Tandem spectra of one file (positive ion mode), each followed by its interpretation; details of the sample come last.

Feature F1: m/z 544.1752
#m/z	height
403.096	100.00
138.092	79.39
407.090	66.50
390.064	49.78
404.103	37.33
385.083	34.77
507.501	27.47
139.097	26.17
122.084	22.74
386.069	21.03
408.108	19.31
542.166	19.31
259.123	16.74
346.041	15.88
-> Small ions: 138.092 C8H12NO+. Eluted at 2.4 min.

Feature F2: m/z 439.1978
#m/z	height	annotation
439.197	100.00	C23H27N4O5+ (precursor)
265.089	10.14	C20H11N+•
266.087	6.74
404.164	5.11
136.075	4.00	C8H10NO+
120.080	3.63	C8H10N+
176.102	3.55	C6H14N3O3+
277.182	3.18	C20H23N+•
143.044	2.89	C5H7N2O3+
218.071	2.81	C14H8N3+
189.065	2.74	C10H9N2O2+
283.097	2.74	C17H15O4+ loss of C6H12N4O
347.657	2.74
316.094	2.66	C15H14N3O5+ loss of C8H13N
-> Ion formula probably C23H27N4O5+. Confidence 0.57. Eluted at 2.6 min.

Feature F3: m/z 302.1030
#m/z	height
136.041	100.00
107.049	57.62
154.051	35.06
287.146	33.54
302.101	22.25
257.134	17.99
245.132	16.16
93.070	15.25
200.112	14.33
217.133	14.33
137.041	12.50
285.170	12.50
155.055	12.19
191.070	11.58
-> Ion C16H16NO5+, likely [M+H]+ of C16H15NO5; structure open. Eluted at 2.7 min.

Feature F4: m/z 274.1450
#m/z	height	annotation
274.145	100.00	C16H20NO3+ (precursor)
189.055	17.77	C11H9O3+ loss of C5H11N
115.057	4.09
161.060	2.70	C10H9O2+ loss of C6H11NO
123.044	2.60	C7H7O2+ loss of C9H13NO
190.059	2.21
147.044	1.57	C9H7O2+ loss of C7H13NO
152.103	1.44
133.062	1.39
171.047	1.28
112.076	1.11	C6H10NO+ loss of C10H10O2
148.073	0.73
255.080	0.64
86.089	0.63
-> Ion formula C16H20NO3+; adduct and structure open. This scan alone may not settle the call. Confidence 0.93. Eluted at 3.0 min.

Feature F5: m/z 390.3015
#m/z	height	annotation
390.301	100.00	C24H40NO3+ (precursor)
355.265	69.97	C24H35O2+ loss of H2O + NH3
337.253	27.12	C24H33O+ loss of 2 H2O + NH3
309.258	19.27	C23H33+ loss of CH7NO3
372.293	17.40
356.265	8.54
373.301	5.64
310.264	4.94
229.157	4.86	C16H21O+ loss of C8H19NO2
135.116	4.70	C10H15+
245.155	4.39	C16H21O2+ loss of C8H19NO
163.150	4.31
319.240	4.23	C24H31+ loss of H9NO3
338.247	4.00	C23H32NO+ loss of CH8O2
-> Ion formula probably C24H40NO3+. Class: Steroids and steroid derivatives. Confidence 0.84. Eluted at 3.0 min.

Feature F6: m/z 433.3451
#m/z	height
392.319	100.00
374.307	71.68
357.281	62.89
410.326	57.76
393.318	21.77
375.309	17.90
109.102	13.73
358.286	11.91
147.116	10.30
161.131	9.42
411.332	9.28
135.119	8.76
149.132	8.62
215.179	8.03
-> Ion formula probably C26H45N2O3+. This ion alone may not settle the call. Eluted at 3.2 min.
